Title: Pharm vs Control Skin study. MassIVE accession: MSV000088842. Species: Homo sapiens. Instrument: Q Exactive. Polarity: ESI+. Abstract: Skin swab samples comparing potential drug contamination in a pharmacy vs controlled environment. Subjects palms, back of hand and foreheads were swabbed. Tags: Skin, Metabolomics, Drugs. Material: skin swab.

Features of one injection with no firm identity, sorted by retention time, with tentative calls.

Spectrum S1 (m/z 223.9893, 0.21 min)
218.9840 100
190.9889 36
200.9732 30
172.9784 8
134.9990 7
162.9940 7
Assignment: Likely metal adduct ion. (p = 0.58)

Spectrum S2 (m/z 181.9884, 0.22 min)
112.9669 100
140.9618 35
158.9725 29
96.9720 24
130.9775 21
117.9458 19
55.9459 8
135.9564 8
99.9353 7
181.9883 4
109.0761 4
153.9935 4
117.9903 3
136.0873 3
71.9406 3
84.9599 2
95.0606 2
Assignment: Likely inorganic or metal-containing ion. (p = 0.80)

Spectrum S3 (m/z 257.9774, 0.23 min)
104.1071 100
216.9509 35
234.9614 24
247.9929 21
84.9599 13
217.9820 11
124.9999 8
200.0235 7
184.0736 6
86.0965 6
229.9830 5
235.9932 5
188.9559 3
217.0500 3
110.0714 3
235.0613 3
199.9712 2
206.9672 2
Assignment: Likely inorganic or metal-containing ion. A better scan would help confirm this. (p = 0.78)

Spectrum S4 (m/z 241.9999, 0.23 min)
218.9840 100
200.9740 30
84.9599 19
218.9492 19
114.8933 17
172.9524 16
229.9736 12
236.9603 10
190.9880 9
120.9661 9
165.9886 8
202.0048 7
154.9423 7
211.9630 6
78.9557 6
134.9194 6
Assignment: Likely inorganic or metal-containing ion. (p = 0.80)

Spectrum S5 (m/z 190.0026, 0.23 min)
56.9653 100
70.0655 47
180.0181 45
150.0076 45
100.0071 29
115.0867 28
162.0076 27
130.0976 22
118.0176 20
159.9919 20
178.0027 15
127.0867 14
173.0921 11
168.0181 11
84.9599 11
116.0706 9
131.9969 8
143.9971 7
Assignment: Reads as calcium adduct ion (CaC4H8NO5+). (p = 0.80)

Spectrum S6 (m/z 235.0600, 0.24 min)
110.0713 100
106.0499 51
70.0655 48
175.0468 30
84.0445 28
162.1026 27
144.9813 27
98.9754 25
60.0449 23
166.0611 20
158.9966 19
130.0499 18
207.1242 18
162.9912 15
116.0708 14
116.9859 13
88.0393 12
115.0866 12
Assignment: Low-mass fragments fit 130.0499 C5H8NO3+, 116.0708 C5H10NO2+, 115.0866 C5H11N2O+, 110.0713 C5H8N3+, 106.0499 C3H8NO3+, 88.0393 C3H6NO2+, 84.0445 C4H6NO+, 70.0655 C4H8N+, 60.0449 C2H6NO+. Commonly read as 110.0713 (histidine immonium), 84.0445 (glutamate or glutamine fragment), 70.0655 (proline immonium), though other structures fit.

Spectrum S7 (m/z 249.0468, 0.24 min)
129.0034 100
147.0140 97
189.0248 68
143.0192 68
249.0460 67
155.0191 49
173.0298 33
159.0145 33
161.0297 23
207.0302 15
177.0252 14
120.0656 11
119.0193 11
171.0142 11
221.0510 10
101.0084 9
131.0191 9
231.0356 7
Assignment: Losses from the precursor: C2H4O2 to 189.0248.

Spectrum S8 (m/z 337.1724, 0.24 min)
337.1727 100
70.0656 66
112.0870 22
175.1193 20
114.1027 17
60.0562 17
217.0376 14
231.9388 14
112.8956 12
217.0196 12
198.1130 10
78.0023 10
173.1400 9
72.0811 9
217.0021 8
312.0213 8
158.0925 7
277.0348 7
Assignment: C12H25N4O7+; most likely C12H24N4O7 as [M+H]+. No structure assigned. A better scan would help confirm this. (p = 0.92).
Peak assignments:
  337.1727 C12H25N4O7+ precursor
  198.1130 C10H16NO3+
  175.1193 C6H15N4O2+
  173.1400 C7H17N4O+
  158.0925 C6H12N3O2+
  114.1027 C5H12N3+
  112.0870 C5H10N3+
  72.0811 C4H10N+
  70.0656 C4H8N+
Possible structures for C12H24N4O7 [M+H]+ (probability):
  9% N2-Fructopyranosylarginine, N=C(N)NCCCC(NCC1(O)OCC(O)C(O)C1O)C(=O)O
  5% NC(N)=NCCCC(NCC(=O)C(O)C(O)C(O)CO)C(=O)O
  3% NC(N)=NCCCC(NC1C(O)OC(CO)C(O)C1O)C(=O)O
  83% not listed

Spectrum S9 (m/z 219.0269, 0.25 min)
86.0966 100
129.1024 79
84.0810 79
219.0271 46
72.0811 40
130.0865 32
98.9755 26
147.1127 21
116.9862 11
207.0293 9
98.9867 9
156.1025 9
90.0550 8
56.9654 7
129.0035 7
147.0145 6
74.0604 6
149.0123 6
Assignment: Low-mass fragments fit 90.0550 C3H8NO2+, 74.0604 C3H8NO+.

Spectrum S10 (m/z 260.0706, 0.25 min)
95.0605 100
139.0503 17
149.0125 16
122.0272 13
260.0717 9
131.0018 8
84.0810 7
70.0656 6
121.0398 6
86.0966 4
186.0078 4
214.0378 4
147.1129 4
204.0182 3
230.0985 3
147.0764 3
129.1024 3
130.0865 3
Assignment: Best ion formula, uncertain: C9H14N3O4S+. (p = 0.61).
Peak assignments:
  260.0717 C9H14N3O4S+ precursor
  139.0503 C6H7N2O2+
  122.0272 C3H8NO2S+
  121.0398 C6H5N2O+
  95.0605 C5H7N2+
  86.0966 C5H12N+
  84.0810 C5H10N+
  70.0656 C4H8N+
Possible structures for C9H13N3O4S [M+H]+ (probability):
  49% NC(CSC(CC(=O)O)c1c[nH]cn1)C(=O)O
  51% not listed

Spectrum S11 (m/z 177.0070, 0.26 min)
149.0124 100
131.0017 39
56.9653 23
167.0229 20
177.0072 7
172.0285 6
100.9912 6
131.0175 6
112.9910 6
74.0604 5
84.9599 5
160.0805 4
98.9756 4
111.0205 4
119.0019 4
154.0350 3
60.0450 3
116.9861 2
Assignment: Reads as calcium adduct ion (CaC4H9O5+). (p = 0.97)

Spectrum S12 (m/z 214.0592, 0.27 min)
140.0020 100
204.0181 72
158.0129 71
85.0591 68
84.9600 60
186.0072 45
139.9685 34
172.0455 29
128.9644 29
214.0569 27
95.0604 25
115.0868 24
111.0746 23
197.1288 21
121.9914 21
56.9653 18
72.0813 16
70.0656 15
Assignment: The ion is C6H13KN3O3+. This ion alone may not settle the call. Some main peaks are unassigned, so the spectrum may be mixed.

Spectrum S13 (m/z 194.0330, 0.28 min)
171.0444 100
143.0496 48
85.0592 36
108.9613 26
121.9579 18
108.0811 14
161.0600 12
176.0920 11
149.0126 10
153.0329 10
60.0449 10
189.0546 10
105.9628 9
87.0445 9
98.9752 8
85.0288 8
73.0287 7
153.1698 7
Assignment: Losses from the precursor: CH3NO to 149.0126. Low-mass fragments fit 87.0445 C4H7O2+, 85.0288 C4H5O2+, 73.0287 C3H5O2+, 60.0449 C2H6NO+.

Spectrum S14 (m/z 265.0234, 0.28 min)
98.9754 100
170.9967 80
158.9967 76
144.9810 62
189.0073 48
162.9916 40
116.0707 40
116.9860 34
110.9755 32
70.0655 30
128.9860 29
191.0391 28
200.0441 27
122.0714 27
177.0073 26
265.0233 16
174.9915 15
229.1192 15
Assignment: Reads as calcium adduct ion (CaC7H13O8+). (p = 0.97)

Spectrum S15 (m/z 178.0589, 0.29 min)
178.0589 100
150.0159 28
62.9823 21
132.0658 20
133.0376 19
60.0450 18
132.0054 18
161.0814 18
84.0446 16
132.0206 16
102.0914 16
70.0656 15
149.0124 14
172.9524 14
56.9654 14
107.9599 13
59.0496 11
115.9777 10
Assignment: The ion is C6H9N3NaO2+. A better scan would help confirm this.

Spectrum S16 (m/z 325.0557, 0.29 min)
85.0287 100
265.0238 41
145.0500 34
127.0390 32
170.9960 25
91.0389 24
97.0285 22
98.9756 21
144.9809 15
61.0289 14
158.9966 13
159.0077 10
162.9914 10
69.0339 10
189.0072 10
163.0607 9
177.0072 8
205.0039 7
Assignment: Low-mass fragments fit 145.0500 C6H9O4+, 127.0390 C6H7O3+, 97.0285 C5H5O2+, 91.0389 C3H7O3+, 85.0287 C4H5O2+, 69.0339 C4H5O+, 61.0289 C2H5O2+.

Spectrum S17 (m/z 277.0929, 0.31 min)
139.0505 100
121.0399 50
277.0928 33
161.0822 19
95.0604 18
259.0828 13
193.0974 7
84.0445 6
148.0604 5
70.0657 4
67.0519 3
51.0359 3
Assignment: Best ion formula, uncertain: C12H13N4O4+. (p = 0.55).
Peak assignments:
  277.0928 C12H13N4O4+ precursor
  259.0828 C12H11N4O3+ (loss of H2O)
  193.0974 C10H13N2O2+ (loss of C2N2O2)
  161.0822 C8H9N4+
  139.0505 C6H7N2O2+
  121.0399 C6H5N2O+
  95.0604 C5H7N2+
  84.0445 C4H6NO+
  70.0657 C4H8N+

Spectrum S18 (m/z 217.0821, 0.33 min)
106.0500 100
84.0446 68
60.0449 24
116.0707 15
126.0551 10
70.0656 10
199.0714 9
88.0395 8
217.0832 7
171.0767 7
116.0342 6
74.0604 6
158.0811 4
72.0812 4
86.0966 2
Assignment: Tentatively O=C1CCC(C(=O)NC(CO)C(=O)O)N1 or a related isomer (C8H12N2O5, [M+H]+). Likely class: Carboxylic acids and derivatives. (p = 0.53).
Peak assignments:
  217.0832 C8H13N2O5+ precursor
  199.0714 C8H11N2O4+ (loss of H2O)
  171.0767 C7H11N2O3+ (loss of CH2O2)
  158.0811 C7H12NO3+ (loss of CHNO2)
  126.0551 C6H8NO2+ (loss of C2H5NO3)
  116.0707 C5H10NO2+
  116.0342 C4H6NO3+
  106.0500 C3H8NO3+
  88.0395 C3H6NO2+
  84.0446 C4H6NO+
  74.0604 C3H8NO+
  70.0656 C4H8N+
  60.0449 C2H6NO+
Possible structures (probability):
  53% O=C1CCC(C(=O)NC(CO)C(=O)O)N1 as [M+H]+
  6% H-glu-ser-oh, NC(CCC(=O)O)C(=O)NC(CO)C(=O)O as [M+H-H2O]+
  41% not listed

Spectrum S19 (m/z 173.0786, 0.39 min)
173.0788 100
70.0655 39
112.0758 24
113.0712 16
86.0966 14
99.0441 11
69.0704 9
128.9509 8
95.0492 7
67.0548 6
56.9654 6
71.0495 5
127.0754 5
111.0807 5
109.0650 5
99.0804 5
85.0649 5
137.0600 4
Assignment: Low-mass fragments fit 113.0712 C5H9N2O+, 99.0441 C5H7O2+, 70.0655 C4H8N+. Commonly read as 70.0655 (proline immonium), though other structures fit.

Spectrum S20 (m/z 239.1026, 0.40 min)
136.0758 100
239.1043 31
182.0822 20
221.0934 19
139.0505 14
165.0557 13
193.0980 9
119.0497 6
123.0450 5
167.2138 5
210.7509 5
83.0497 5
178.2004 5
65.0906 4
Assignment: Likely Gly-Tyr, NCC(=O)NC(Cc1ccc(O)cc1)C(=O)O or a close isomer (C11H14N2O4, [M+H]+). Likely class: Carboxylic acids and derivatives. (p = 0.79).
Peak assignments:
  239.1043 C11H15N2O4+ precursor
  193.0980 C10H13N2O2+ (loss of CH2O2)
  182.0822 C9H12NO3+ (loss of C2H3NO)
  165.0557 C9H9O3+ (loss of C2H6N2O)
  139.0505 C6H7N2O2+
  136.0758 C8H10NO+
  123.0450 C7H7O2+
  119.0497 C8H7O+
  83.0497 C5H7O+
Possible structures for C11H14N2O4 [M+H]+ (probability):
  79% Gly-Tyr, NCC(=O)NC(Cc1ccc(O)cc1)C(=O)O
  21% not listed

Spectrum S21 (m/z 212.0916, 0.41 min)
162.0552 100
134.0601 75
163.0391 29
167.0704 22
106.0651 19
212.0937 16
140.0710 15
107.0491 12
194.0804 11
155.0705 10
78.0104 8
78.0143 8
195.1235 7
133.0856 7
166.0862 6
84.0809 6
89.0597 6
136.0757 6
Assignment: [M+H]+ of C10H13NO4; best candidate, uncertain: 2-amino-1-(4-hydroxy-3,5-dimethoxyphenyl)ethanone, COc1cc(C(=O)CN)cc(OC)c1O. (p = 0.52).
Peak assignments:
  212.0937 C10H14NO4+ precursor
  167.0704 C9H11O3+ (loss of CH3NO)
  166.0862 C9H12NO2+ (loss of CH2O2)
  163.0391 C9H7O3+ (loss of CH7NO)
  162.0552 C9H8NO2+ (loss of CH6O2)
  155.0705 C8H11O3+ (loss of C2H3NO)
  140.0710 C7H10NO2+ (loss of C3H4O2)
  136.0757 C8H10NO+ (loss of C2H4O3)
  134.0601 C8H8NO+ (loss of C2H6O3)
  107.0491 C7H7O+
  106.0651 C7H8N+
  89.0597 C4H9O2+
  84.0809 C5H10N+
Possible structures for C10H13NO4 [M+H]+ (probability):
  52% 2-amino-1-(4-hydroxy-3,5-dimethoxyphenyl)ethanone, COc1cc(C(=O)CN)cc(OC)c1O
  48% not listed

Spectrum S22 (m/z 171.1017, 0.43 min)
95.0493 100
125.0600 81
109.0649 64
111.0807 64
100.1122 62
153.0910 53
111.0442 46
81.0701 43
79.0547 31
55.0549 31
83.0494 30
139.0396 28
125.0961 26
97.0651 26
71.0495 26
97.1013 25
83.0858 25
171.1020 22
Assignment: Losses from the precursor: H2O to 153.0910, CH2O2 to 125.0961, C2H6O to 125.0600, C2H4O2 to 111.0807. Low-mass fragments fit 125.0961 C8H13O+, 125.0600 C7H9O2+, 111.0807 C7H11O+, 111.0442 C6H7O2+, 109.0649 C7H9O+, 97.1013 C7H13+, 97.0651 C6H9O+, 95.0493 C6H7O+, 83.0858 C6H11+, 83.0494 C5H7O+, 81.0701 C6H9+, 79.0547 C6H7+, 71.0495 C4H7O+.

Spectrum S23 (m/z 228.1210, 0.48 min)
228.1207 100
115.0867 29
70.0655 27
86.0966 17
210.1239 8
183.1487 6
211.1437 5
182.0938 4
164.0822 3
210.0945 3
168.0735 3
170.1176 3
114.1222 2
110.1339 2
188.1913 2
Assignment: The ion is C9H19NNaO4+. This ion alone may not settle the call.

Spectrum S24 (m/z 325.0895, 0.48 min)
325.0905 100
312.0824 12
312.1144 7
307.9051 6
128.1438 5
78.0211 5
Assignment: The ion is C13H18NaO8+. This ion alone may not settle the call.

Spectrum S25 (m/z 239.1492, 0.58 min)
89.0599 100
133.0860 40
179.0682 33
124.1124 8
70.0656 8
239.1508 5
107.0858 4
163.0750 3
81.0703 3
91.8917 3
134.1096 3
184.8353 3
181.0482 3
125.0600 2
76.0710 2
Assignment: [M+H]+ of C10H22O6; best candidate, uncertain: pentaethylene glycol, OCCOCCOCCOCCOCCO. (p = 0.61).
Peak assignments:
  239.1508 C10H23O6+ precursor
  133.0860 C6H13O3+
  107.0858 C8H11+
  89.0599 C4H9O2+
Possible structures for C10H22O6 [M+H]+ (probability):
  61% pentaethylene glycol, OCCOCCOCCOCCOCCO
  39% not listed
